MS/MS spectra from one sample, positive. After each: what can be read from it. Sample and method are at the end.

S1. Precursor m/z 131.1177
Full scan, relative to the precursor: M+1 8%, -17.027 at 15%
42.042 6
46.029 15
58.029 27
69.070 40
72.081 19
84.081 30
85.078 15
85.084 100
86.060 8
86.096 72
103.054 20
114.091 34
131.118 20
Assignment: Composition C6H15N2O+; not identified further. RT 14.4 min. Collision energy 50.
Fragment ions: 46.029: CH4NO+ (loss of C5H11N); 58.029: C2H4NO+ (loss of C4H11N); 69.070: C5H9+ (loss of CH6N2O); 72.081: C4H10N+ (loss of C2H5NO); 84.081: C5H10N+ (loss of CH5NO); 86.060: C4H8NO+ (loss of C2H7N); 86.096: C5H12N+ (loss of CH3NO); 114.091: C6H12NO+ (loss of NH3); 131.118: C6H15N2O+ precursor

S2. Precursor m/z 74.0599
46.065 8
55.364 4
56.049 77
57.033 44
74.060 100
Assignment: Composition C3H8NO+; not identified further. May be an in-source fragment. RT 14.4 min. Collision energy 50.
Fragment ions: 46.065: C2H8N+ (loss of CO); 56.049: C3H6N+ (loss of H2O); 57.033: C3H5O+ (loss of NH3); 74.060: C3H8NO+ precursor

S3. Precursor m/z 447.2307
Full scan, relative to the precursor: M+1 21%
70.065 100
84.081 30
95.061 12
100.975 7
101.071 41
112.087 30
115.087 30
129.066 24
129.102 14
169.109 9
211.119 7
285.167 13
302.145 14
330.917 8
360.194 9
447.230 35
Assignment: C16H31N8O7+; most likely C16H30N8O7 as [M+H]+. No structure assigned. RT 14.4 min. Collision energy 50.
Fragment ions: 70.065: C4H8N+; 84.081: C5H10N+; 95.061: C5H7N2+; 101.071: C4H9N2O+; 112.087: C5H10N3+; 115.087: C5H11N2O+; 129.066: C5H9N2O2+; 129.102: C6H13N2O+; 169.109: C7H13N4O+; 211.119: C9H15N4O2+; 285.167: C11H21N6O3+ (loss of C5H10N2O4); 302.145: C11H20N5O5+ (loss of C5H11N3O2); 447.230: C16H31N8O7+ precursor

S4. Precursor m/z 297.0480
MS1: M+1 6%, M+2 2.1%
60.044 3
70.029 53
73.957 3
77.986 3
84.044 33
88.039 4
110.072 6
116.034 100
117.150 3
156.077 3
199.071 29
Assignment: Tentative composition C8H14N2O8P+. RT 14.4 min. Collision energy 50.
Fragment ions: 70.029: C3H4NO+; 84.044: C4H6NO+; 116.034: C4H6NO3+ (loss of C4H8NO5P); 199.071: C8H11N2O4+ (loss of H3PO4)
Possible structures for C8H13N2O8P [M+H]+ (probability): O=C1CCC(C(=O)NC(COP(=O)(O)O)C(=O)O)N1 (in silico), p=16%; none of these, p=84%

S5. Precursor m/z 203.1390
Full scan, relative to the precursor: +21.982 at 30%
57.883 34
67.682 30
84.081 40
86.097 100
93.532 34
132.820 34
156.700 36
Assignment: Composition C9H19N2O3+; not identified further. A better scan would help confirm this. Some main peaks are unassigned, so the spectrum may be mixed. RT 14.4 min. Collision energy 50.

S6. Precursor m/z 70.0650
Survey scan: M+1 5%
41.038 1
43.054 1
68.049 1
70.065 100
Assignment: Composition C4H8N+; not identified further. May be an in-source fragment. RT 14.5 min. Collision energy 50.
Fragment ions: 41.038: C3H5+ (loss of CH3N); 43.054: C3H7+ (loss of HCN); 70.065: C4H8N+ precursor

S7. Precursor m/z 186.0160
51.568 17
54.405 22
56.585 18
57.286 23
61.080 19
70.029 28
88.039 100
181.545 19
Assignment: Tentatively O-phosphoserine, NC(COP(=O)(O)O)C(=O)O or a related isomer (C3H8NO6P, [M+H]+). RT 14.5 min. Collision energy 50.
Fragment ions: 70.029: C3H4NO+ (loss of H5O5P); 88.039: C3H6NO2+ (loss of H3PO4)
Possible structures for C3H8NO6P [M+H]+ (probability): O-phosphoserine, NC(COP(=O)(O)O)C(=O)O, p=43%; NCC(OP(=O)(O)O)C(=O)O (in silico), p=4%; (3-amino-2-hydroxy-3-oxopropyl) dihydrogen phosphate, NC(=O)C(O)COP(=O)(O)O, p=3%; none of these, p=50%

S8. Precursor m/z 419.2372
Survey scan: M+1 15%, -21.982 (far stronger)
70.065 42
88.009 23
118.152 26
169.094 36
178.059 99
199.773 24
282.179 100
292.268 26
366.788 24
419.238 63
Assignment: C18H32N6NaO4+; most likely C18H32N6O4 as [M+Na]+. No structure assigned. Likely class: Polypeptides. RT 14.5 min. Collision energy 50.
Fragment ions: 70.065: C4H8N+; 178.059: C6H9N3NaO2+; 419.238: C18H32N6NaO4+ precursor
Possible structures for C18H32N6O4 [M+Na]+ (probability): CCC(C)C(NC(=O)C(N)CCCCN)C(=O)NC(Cc1cnc[nH]1)C(=O)O, p=7%; CC(C)CC(N)C(=O)NC(CCCCN)C(=O)NC(Cc1cnc[nH]1)C(=O)O, p=4%; CC(C)CC(NC(=O)C(N)CCCCN)C(=O)NC(Cc1cnc[nH]1)C(=O)O, p=3%; none of these, p=86%

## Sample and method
MS platform: Thermo Orbitrap Exploris 240
Run type: pooled QC
This injection: material: Bacterial cells
Study: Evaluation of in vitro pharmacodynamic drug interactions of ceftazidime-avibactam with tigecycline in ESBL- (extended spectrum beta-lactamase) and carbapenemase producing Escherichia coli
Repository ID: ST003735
